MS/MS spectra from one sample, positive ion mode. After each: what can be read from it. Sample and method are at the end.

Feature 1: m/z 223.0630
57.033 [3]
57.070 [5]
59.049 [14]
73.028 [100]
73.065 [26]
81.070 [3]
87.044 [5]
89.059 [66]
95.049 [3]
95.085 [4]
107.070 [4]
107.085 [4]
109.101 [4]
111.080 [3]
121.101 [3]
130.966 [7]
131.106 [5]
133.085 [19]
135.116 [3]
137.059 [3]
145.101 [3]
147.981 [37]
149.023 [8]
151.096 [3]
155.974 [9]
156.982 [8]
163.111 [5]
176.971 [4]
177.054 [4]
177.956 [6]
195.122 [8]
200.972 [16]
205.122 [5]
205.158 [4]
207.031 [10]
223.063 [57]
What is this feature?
Low-mass fragments fit 131.106 C7H15O2+, 89.059 C4H9O2+, 87.044 C4H7O2+, 73.065 C4H9O+, 73.028 C3H5O2+, 59.049 C3H7O+, 57.070 C4H9+. No formula scored well. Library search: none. Elutes at 3.5 min.

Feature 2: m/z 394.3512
57.070 [19] C4H9+
59.049 [19] C3H7O+
69.070 [5] C5H9+
71.085 [13] C5H11+
74.096 [6]
81.070 [3]
83.085 [3]
85.101 [15] C6H13+
87.044 [64] C4H7O2+
89.059 [36]
95.085 [4]
101.059 [4] C5H9O2+
107.070 [3]
109.101 [3]
117.090 [4]
133.085 [25]
151.096 [4] C6H15O4+
162.990 [3]
177.112 [4]
195.122 [23] C8H19O5+
199.169 [4] C12H23O2+
227.200 [100]
228.203 [11]
293.154 [2]
349.293 [3]
371.187 [3]
What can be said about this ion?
Ion formula probably C21H48NO5+. (p = 0.84). Elutes at 3.5 min.

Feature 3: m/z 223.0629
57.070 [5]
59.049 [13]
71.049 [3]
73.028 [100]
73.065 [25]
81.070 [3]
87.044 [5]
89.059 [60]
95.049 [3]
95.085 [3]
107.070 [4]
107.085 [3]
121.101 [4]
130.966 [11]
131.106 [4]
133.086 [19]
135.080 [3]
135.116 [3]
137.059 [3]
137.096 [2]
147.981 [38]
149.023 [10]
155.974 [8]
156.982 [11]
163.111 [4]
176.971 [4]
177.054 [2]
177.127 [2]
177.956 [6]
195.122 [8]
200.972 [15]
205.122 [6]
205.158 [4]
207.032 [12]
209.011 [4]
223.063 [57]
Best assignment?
Low-mass fragments fit 89.059 C4H9O2+, 87.044 C4H7O2+, 73.065 C4H9O+, 73.028 C3H5O2+, 59.049 C3H7O+, 57.070 C4H9+. No formula scored well. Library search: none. Elutes at 3.5 min.

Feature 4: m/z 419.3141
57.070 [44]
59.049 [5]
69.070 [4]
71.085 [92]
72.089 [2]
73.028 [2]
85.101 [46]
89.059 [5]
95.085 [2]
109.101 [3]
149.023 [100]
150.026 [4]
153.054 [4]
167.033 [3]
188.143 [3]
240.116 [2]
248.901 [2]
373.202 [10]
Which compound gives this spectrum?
Candidate ion formulas, none certain: C26H43O4+ (score 0.83, explains 82%). Assuming C26H43O4+: assigned ions: 149.023 C8H5O3+, 85.101 C6H13+, 71.085 C5H11+, 69.070 C5H9+, 59.049 C3H7O+, 57.070 C4H9+. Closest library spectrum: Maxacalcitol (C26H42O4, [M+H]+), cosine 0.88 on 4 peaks; too weak to name it. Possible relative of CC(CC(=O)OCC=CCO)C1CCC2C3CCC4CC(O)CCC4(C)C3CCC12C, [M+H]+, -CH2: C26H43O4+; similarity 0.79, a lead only. Elutes at 3.5 min.

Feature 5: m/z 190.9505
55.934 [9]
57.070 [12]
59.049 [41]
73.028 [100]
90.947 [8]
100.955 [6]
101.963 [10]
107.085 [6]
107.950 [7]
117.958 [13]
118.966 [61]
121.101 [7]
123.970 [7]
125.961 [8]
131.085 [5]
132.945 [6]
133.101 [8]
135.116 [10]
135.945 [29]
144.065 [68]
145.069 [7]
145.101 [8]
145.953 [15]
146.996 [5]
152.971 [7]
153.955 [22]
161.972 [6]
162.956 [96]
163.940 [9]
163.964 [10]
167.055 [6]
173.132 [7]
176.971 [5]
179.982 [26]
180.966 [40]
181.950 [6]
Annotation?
Reads as inorganic or metal-containing ion. A better scan would help confirm this. (p = 0.78). Elutes at 3.5 min.

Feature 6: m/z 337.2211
57.070 [23] C4H9+
59.049 [45] C3H7O+
60.052 [2]
71.085 [21] C5H11+
73.028 [2]
73.065 [2]
85.101 [17] C6H13+
87.044 [100] C4H7O2+
88.047 [3]
89.059 [85] C4H9O2+
90.063 [7]
97.101 [2]
99.116 [2]
101.059 [11] C5H9O2+
107.070 [5] C4H11O3+
117.090 [3]
133.085 [21]
151.096 [49] C6H15O4+
152.099 [3]
171.137 [4]
217.895 [2]
Annotation?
Ion C16H33O7+, likely [M+H]+ of C16H32O7; structure open. (p = 0.88). Elutes at 3.5 min.

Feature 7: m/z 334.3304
57.070 [52] C4H9+
59.049 [14] C3H7O+
69.070 [5] C5H9+
71.085 [50] C5H11+
72.089 [2]
73.028 [17] C3H5O2+
73.065 [4] C4H9O+
85.101 [32] C6H13+
86.104 [2]
87.044 [32] C4H7O2+
88.047 [2]
89.059 [100]
93.070 [3]
95.085 [3]
97.101 [2]
99.117 [6] C7H15+
101.059 [3]
107.070 [5] C4H11O3+
109.101 [3]
113.132 [3]
115.076 [2]
133.086 [29]
135.065 [2]
145.953 [3]
149.023 [2]
151.096 [12]
163.963 [3]
177.112 [3]
195.122 [7]
201.863 [4]
220.133 [4]
227.200 [47]
228.204 [24]
288.838 [2]
332.188 [6]
Which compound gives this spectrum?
Ion C19H44NO3+, likely [M+NH4]+ of C19H40O3; structure open. (p = 0.79). Elutes at 3.5 min.
Candidates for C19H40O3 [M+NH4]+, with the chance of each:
- 2-(2-pentadecoxyethoxy)ethanol, CCCCCCCCCCCCCCCOCCOCCO (46%)
- not listed (54%)

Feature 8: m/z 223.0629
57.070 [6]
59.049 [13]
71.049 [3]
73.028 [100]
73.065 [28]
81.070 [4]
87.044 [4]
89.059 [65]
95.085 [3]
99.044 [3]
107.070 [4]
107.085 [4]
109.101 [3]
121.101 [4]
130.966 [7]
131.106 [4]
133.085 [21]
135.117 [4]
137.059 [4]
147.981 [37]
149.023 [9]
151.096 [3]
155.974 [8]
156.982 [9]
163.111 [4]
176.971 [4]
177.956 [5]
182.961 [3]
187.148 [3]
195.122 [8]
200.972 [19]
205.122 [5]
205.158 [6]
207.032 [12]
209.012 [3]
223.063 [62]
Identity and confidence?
Low-mass fragments fit 89.059 C4H9O2+, 73.065 C4H9O+, 73.028 C3H5O2+, 59.049 C3H7O+, 57.070 C4H9+. No formula scored well. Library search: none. Elutes at 3.6 min.

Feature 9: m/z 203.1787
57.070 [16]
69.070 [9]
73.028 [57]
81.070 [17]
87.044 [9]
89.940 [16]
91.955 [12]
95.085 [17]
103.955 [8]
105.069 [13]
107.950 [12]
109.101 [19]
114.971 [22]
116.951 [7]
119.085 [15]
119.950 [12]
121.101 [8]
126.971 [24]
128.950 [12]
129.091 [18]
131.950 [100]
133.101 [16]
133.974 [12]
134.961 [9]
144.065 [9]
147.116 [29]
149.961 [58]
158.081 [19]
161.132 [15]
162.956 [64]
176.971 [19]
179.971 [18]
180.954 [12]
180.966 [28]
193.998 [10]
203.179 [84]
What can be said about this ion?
Ion formula C15H23+; adduct and structure open. Some main peaks are unassigned, so the spectrum may be mixed. Elutes at 3.6 min.

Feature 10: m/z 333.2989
57.070 [36] C4H9+
59.049 [4] C3H7O+
71.085 [34] C5H11+
73.028 [10] C3H5O2+
81.070 [3]
83.085 [3]
85.101 [26] C6H13+
87.044 [15] C4H7O2+
89.059 [37]
107.070 [2]
109.101 [2]
133.086 [8]
151.096 [13] C6H15O4+
166.986 [3]
220.133 [8]
224.064 [2]
225.060 [2]
227.200 [100]
228.203 [10]
258.091 [2]
309.899 [3]
Which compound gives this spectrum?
Ion formula C19H41O4+; adduct and structure open. (p = 0.98). Elutes at 3.6 min.

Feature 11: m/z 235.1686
57.070 [42] C4H9+
59.049 [88] C3H7O+
69.070 [27] C5H9+
71.049 [21] C4H7O+
73.028 [45] C3H5O2+
81.070 [43] C6H9+
87.044 [94] C4H7O2+
89.059 [18]
95.085 [39] C7H11+
99.080 [17] C6H11O+
103.075 [18] C5H11O2+
105.070 [18] C8H9+
107.085 [31] C8H11+
109.101 [41] C8H13+
119.085 [18] C9H11+
121.101 [40] C9H13+
123.080 [17] C8H11O+
123.117 [31] C9H15+
133.101 [29]
135.116 [30] C10H15+
145.101 [22] C11H13+ (C4H10O2 lost)
147.116 [19] C11H15+ (C4H8O2 lost)
147.981 [42]
149.132 [20] C11H17+ (C4H6O2 lost)
151.111 [22] C10H15O+ (C5H8O lost)
159.116 [28] C12H15+ (C3H8O2 lost)
161.132 [49] C12H17+ (C3H6O2 lost)
161.997 [36]
163.111 [20] C11H15O+ (C4H8O lost)
175.147 [24] C13H19+ (C2H4O2 lost)
177.163 [18] C13H21+ (C2H2O2 lost)
191.179 [24] C14H23+ (CO2 lost)
194.940 [30]
201.163 [49]
219.138 [25] C14H19O2+ (CH4 lost)
219.174 [100]
Which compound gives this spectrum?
Ion C15H23O2+, likely [M+H]+ of C15H22O2; structure open. (p = 0.86). Elutes at 3.6 min.

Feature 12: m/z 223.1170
57.070 [6] C4H9+
59.049 [15] C3H7O+
69.070 [3]
73.028 [100] C3H5O2+
73.065 [36] C4H9O+
87.044 [5] C4H7O2+
89.059 [59] C4H9O2+
95.049 [3]
95.085 [4]
99.044 [3]
107.070 [3]
107.085 [4] C8H11+
109.101 [3]
121.101 [3]
123.080 [3]
130.966 [5]
131.106 [8] C7H15O2+ (C2H4O4 lost)
133.085 [21]
135.116 [4]
137.059 [4] C8H9O2+ (CH10O4 lost)
137.096 [3]
147.981 [31]
149.023 [8]
151.096 [3]
155.974 [7]
156.982 [8]
163.111 [5]
165.090 [3]
177.054 [3]
177.956 [6]
187.148 [3]
195.122 [8] C8H19O5+ (CO lost)
200.972 [13]
205.122 [5]
205.158 [4]
207.032 [10]
What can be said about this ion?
Tentatively 2-[2-[2-(2-hydroxyethoxy)ethoxy]ethoxy]ethyl formate, O=COCCOCCOCCOCCO (C9H18O6, [M+H]+). (p = 0.50). Elutes at 3.6 min.
Candidates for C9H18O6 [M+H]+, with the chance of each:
- 2-[2-[2-(2-hydroxyethoxy)ethoxy]ethoxy]ethyl formate, O=COCCOCCOCCOCCO (50%)
- not listed (50%)

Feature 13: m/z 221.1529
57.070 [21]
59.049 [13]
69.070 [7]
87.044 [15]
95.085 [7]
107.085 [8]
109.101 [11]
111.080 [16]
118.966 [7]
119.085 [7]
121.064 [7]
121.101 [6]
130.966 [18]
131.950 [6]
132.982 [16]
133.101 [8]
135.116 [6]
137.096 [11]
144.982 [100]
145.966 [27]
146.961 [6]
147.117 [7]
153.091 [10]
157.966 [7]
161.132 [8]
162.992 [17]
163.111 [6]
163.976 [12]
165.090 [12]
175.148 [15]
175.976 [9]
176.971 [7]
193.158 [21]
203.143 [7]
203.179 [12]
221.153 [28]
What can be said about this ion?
Ion C14H21O2+, likely [M+H]+ of C14H20O2; structure open. Some main peaks are unassigned, so the spectrum may be mixed. Elutes at 3.6 min.

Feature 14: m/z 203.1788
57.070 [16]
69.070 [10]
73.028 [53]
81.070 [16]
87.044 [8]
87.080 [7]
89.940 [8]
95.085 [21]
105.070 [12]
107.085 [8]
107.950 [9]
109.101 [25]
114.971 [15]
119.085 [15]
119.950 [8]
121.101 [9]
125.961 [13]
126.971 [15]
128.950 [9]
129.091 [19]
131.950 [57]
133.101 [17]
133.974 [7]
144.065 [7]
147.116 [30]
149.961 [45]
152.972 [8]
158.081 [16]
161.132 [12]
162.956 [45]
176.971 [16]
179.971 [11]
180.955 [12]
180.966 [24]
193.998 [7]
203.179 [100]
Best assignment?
Ion formula C15H23+; adduct and structure open. Some main peaks are unassigned, so the spectrum may be mixed. Elutes at 3.6 min.

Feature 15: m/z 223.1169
57.033 [3]
57.070 [6] C4H9+
59.049 [17] C3H7O+
71.049 [3]
73.028 [100] C3H5O2+
73.065 [41] C4H9O+
81.070 [3]
87.044 [4]
89.059 [61] C4H9O2+
95.049 [3]
95.085 [4]
99.044 [3]
107.070 [4] C4H11O3+
107.085 [3]
109.101 [3]
121.101 [3]
130.966 [10]
131.106 [7] C7H15O2+ (C2H4O4 lost)
133.086 [19]
135.080 [3]
135.117 [4]
137.059 [4]
137.096 [3]
147.981 [31]
149.023 [8]
151.096 [3]
155.974 [6]
156.982 [9]
165.091 [3]
177.054 [3]
177.956 [6]
195.123 [7] C8H19O5+ (CO lost)
200.972 [12]
205.122 [6]
205.158 [3]
207.032 [12]
Which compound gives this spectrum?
Tentatively 2-[2-[2-(2-hydroxyethoxy)ethoxy]ethoxy]ethyl formate, O=COCCOCCOCCOCCO (C9H18O6, [M+H]+). (p = 0.50). Elutes at 3.6 min.
Candidates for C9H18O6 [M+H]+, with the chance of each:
- 2-[2-[2-(2-hydroxyethoxy)ethoxy]ethoxy]ethyl formate, O=COCCOCCOCCOCCO (50%)
- not listed (50%)

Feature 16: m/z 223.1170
57.033 [3]
57.070 [5] C4H9+
59.049 [17] C3H7O+
71.049 [2]
73.028 [100] C3H5O2+
73.065 [40] C4H9O+
81.070 [3]
87.044 [5] C4H7O2+
89.059 [60] C4H9O2+
95.049 [2]
95.085 [3]
99.044 [3]
107.070 [5] C4H11O3+
109.101 [3]
121.101 [3]
130.966 [12]
131.106 [7] C7H15O2+ (C2H4O4 lost)
133.086 [22]
135.116 [3]
137.059 [3]
137.096 [3]
147.981 [30]
149.023 [9]
151.096 [3]
155.974 [7]
156.982 [7]
163.112 [4]
177.956 [5]
181.959 [3]
187.147 [3]
195.122 [7] C8H19O5+ (CO lost)
200.972 [12]
205.122 [5]
205.158 [3]
207.031 [11]
209.011 [5]
Identity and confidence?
Tentatively 2-[2-[2-(2-hydroxyethoxy)ethoxy]ethoxy]ethyl formate, O=COCCOCCOCCOCCO (C9H18O6, [M+H]+). (p = 0.50). Elutes at 3.6 min.
Candidates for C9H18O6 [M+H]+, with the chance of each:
- 2-[2-[2-(2-hydroxyethoxy)ethoxy]ethoxy]ethyl formate, O=COCCOCCOCCOCCO (50%)
- not listed (50%)

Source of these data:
Sample origin: Archangium primigenium
Acquired on: Orbitrap Fusion
This injection: method: Orbitrap Fusion
Study: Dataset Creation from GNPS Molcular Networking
